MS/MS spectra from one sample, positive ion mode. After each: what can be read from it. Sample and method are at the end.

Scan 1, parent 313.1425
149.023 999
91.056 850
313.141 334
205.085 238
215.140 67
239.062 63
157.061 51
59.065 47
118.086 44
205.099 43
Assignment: Tentatively Benzyl butyl phthalate, CCCCOC(=O)c1ccccc1C(=O)OCc1ccccc1 or a related isomer (C19H20O4, [M+H]+). RT = 69 s.
Candidates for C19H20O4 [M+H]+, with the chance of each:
Benzyl butyl phthalate, CCCCOC(=O)c1ccccc1C(=O)OCc1ccccc1, p=50%
other, p=50%
Peaks:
m/z 91.056 C7H7+
m/z 149.023 C8H5O3+ (C11H16O lost)
m/z 205.085 C12H13O3+ (C7H8O lost)
m/z 313.141 C19H21O4+ (precursor)

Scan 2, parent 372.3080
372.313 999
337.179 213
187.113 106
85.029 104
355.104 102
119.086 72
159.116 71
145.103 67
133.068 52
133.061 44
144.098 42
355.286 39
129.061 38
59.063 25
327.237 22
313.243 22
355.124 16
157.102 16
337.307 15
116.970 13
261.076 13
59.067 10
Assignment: The ion is C21H42NO4+. RT = 70 s

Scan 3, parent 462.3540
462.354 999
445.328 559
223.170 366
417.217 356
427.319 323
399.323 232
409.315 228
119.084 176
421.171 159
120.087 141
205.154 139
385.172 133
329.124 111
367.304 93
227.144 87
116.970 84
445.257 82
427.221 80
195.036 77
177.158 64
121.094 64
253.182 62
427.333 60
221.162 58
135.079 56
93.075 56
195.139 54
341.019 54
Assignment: Ion formula probably C28H48NO4+. This scan alone may not settle the call. RT = 70 s

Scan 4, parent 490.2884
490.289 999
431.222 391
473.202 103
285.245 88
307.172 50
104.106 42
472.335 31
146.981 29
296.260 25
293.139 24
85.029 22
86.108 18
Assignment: The ion is C22H46NNaO7P+. This ion alone may not settle the call. RT = 70 s

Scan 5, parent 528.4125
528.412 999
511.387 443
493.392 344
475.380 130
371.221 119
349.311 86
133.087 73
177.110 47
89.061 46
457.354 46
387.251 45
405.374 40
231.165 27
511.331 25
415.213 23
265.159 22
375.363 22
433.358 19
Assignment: Ion formula probably C26H58NO9+. This spectrum alone may not be enough to confirm it. RT = 71 s.
Candidates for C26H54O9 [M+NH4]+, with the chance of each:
CCCCCCCCCCOCCOCCOCCOCCOCCOCCOCCOCCO, p=31%
other, p=69%
Peaks:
m/z 89.061 C4H9O2+
m/z 349.311 C23H41O2+ (C3H17NO7 lost)
m/z 457.354 C26H49O6+ (H9NO3 lost)
m/z 511.387 C26H55O9+ (NH3 lost)
m/z 528.412 C26H58NO9+ (precursor)

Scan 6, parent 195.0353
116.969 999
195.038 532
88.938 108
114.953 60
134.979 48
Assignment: Likely inorganic or metal-containing ion. RT = 72 s

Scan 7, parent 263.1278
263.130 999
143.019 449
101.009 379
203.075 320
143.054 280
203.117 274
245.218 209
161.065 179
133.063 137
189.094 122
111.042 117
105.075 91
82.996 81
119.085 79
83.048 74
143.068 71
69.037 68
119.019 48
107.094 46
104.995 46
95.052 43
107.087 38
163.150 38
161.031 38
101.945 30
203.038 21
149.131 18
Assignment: Ion formula probably C15H19O4+. This spectrum alone may not be enough to confirm it. Some main peaks are unassigned, so the spectrum may be mixed. RT = 72 s

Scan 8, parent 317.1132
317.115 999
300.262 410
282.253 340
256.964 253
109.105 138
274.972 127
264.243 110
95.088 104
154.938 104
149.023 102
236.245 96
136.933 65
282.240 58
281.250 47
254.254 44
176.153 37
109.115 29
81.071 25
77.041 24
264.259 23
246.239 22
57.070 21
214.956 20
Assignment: By mass alone: 81.071 C6H9+, 57.070 C4H9+. Formula: undetermined. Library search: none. RT = 72 s

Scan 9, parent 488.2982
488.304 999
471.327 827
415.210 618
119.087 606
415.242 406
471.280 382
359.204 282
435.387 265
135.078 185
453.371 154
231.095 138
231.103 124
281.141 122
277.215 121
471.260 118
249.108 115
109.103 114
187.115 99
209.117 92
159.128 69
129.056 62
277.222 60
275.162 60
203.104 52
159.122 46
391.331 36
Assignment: Ion formula probably C28H42NO6+. This scan alone may not settle the call. RT = 73 s

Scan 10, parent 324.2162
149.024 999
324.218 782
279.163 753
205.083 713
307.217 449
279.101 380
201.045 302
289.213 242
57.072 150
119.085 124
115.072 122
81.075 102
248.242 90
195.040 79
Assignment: The ion is C18H30NO4+. This scan alone may not settle the call. RT = 75 s

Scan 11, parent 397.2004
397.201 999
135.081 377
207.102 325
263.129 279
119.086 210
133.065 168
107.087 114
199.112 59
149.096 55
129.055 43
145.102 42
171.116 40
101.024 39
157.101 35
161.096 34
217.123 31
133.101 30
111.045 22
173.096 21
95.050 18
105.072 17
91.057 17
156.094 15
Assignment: Ion formula probably C24H29O5+. RT = 75 s.
Candidates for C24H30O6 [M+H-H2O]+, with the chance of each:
Dimethyldibenzylidene sorbitol, Cc1ccc(C2OC3COC(c4ccc(C)c(C)c4)OC3C(C(O)CO)O2)cc1C, p=10%
Cc1cc(C)cc(C2OC3COC(c4cc(C)cc(C)c4)OC3C(C(O)CO)O2)c1, p=3%
other, p=87%
Peaks:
m/z 95.050 C6H7O+
m/z 101.024 C4H5O3+
m/z 107.087 C8H11+
m/z 111.045 C6H7O2+
m/z 119.086 C9H11+
m/z 129.055 C6H9O3+
m/z 133.065 C9H9O+
m/z 133.101 C10H13+
m/z 135.081 C9H11O+
m/z 145.102 C11H13+
m/z 149.096 C10H13O+
m/z 157.101 C12H13+
m/z 161.096 C11H13O+
m/z 171.116 C13H15+
m/z 173.096 C12H13O+
m/z 199.112 C14H15O+ (C10H14O4 lost)
m/z 207.102 C12H15O3+ (C12H14O2 lost)
m/z 217.123 C14H17O2+ (C10H12O3 lost)
m/z 263.129 C15H19O4+ (C9H10O lost)
m/z 397.201 C24H29O5+ (precursor)

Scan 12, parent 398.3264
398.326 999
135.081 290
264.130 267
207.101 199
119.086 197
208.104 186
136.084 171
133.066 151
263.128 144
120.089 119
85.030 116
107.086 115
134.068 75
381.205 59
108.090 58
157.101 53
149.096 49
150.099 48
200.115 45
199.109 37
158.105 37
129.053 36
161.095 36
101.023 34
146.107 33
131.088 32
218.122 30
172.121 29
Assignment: Ion formula probably C23H44NO4+. RT = 75 s

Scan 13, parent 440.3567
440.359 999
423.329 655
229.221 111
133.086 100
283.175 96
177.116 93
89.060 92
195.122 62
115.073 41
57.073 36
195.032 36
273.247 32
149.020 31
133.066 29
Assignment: Tentatively CCCCCCCCCCOCCOCCOCCOCCOCCOCCO or a related isomer (C22H46O7, [M+NH4]+). RT = 75 s.
Candidates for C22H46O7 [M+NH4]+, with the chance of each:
CCCCCCCCCCOCCOCCOCCOCCOCCOCCO, p=58%
CC(C)CCCCCCCOCCOCCOCCOCCOCCOCCO, p=5%
CCCCCC(CCC)COCCOCCOCCOCCOCCOCCO, p=3%
other, p=34%
Peaks:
m/z 89.060 C4H9O2+
m/z 133.086 C6H13O3+
m/z 195.122 C8H19O5+
m/z 283.175 C12H27O7+ (C10H23N lost)
m/z 423.329 C22H47O7+ (NH3 lost)
m/z 440.359 C22H50NO7+ (precursor)

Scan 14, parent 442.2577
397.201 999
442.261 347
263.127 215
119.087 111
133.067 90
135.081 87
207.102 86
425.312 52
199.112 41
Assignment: Ion formula probably C26H36NO5+. RT = 76 s.
Peaks:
m/z 119.087 C9H11+
m/z 135.081 C9H11O+
m/z 199.112 C14H15O+
m/z 207.102 C12H15O3+
m/z 263.127 C15H19O4+ (C11H17NO lost)
m/z 397.201 C24H29O5+ (C2H7N lost)
m/z 442.261 C26H36NO5+ (precursor)

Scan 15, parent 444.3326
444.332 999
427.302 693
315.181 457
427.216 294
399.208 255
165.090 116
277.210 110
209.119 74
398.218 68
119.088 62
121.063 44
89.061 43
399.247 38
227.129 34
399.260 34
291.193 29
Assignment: The ion is C24H46NO6+. This scan alone may not settle the call. RT = 76 s

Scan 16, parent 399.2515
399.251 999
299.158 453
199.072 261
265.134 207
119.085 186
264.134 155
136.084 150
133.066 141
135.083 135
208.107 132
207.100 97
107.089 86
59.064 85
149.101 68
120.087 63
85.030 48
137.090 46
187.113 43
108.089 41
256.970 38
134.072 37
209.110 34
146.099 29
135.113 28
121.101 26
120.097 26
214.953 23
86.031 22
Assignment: Ion formula probably C18H40O7P+. This scan alone may not settle the call. RT = 77 s

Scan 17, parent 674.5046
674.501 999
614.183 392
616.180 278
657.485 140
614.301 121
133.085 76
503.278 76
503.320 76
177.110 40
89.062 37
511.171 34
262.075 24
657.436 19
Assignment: Ion formula probably C33H72NO12+. This spectrum alone may not be enough to confirm it. RT = 78 s

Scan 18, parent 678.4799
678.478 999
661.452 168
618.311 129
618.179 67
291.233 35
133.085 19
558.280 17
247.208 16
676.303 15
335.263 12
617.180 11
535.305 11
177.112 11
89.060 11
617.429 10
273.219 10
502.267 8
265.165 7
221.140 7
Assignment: Tentatively CCCCCCCCCc1ccc(OCCOCCOCCOCCOCCOCCOCCOCCOCCOCCO)cc1 or a related isomer (C35H64O11, [M+NH4]+). RT = 84 s.
Candidates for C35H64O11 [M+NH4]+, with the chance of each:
CCCCCCCCCc1ccc(OCCOCCOCCOCCOCCOCCOCCOCCOCCOCCO)cc1, p=39%
CCCCCCC(C)(C)c1ccc(OCCOCCOCCOCCOCCOCCOCCOCCOCCOCCO)cc1, p=7%
CC(C)CCCCCCc1ccc(OCCOCCOCCOCCOCCOCCOCCOCCOCCOCCO)cc1, p=6%
CC(C)C(C)CC(C)(C)c1ccc(OCCOCCOCCOCCOCCOCCOCCOCCOCCOCCO)cc1, p=5%
CCC(C)CCC(CC)c1ccc(OCCOCCOCCOCCOCCOCCOCCOCCOCCOCCO)cc1, p=5%
other, p=38%
Peaks:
m/z 89.060 C4H9O2+
m/z 133.085 C6H13O3+
m/z 177.112 C8H17O4+
m/z 221.140 C10H21O5+
m/z 247.208 C17H27O+
m/z 265.165 C12H25O6+
m/z 291.233 C19H31O2+
m/z 617.429 C33H61O10+ (C2H7NO lost)
m/z 661.452 C35H65O11+ (NH3 lost)
m/z 678.478 C35H68NO11+ (precursor)

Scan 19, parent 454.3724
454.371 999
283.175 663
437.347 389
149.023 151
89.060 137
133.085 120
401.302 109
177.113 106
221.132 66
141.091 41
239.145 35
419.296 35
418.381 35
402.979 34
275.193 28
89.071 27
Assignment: C23H52NO7+; most likely C23H48O7 as [M+NH4]+. No structure assigned. This scan alone may not settle the call. RT = 85 s.
Candidates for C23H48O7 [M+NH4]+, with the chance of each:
CCCCCCCCCCCOCCOCCOCCOCCOCCOCCO, p=35%
CCCCCCCCCC(C)OCCOCCOCCOCCOCCOCCO (in silico), p=3%
other, p=62%
Peaks:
m/z 89.060 C4H9O2+
m/z 133.085 C6H13O3+
m/z 141.091 C8H13O2+
m/z 177.113 C8H17O4+
m/z 283.175 C12H27O7+ (C11H25N lost)
m/z 437.347 C23H49O7+ (NH3 lost)
m/z 454.371 C23H52NO7+ (precursor)

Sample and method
Run type: pooled QC
Method: positive mode
Data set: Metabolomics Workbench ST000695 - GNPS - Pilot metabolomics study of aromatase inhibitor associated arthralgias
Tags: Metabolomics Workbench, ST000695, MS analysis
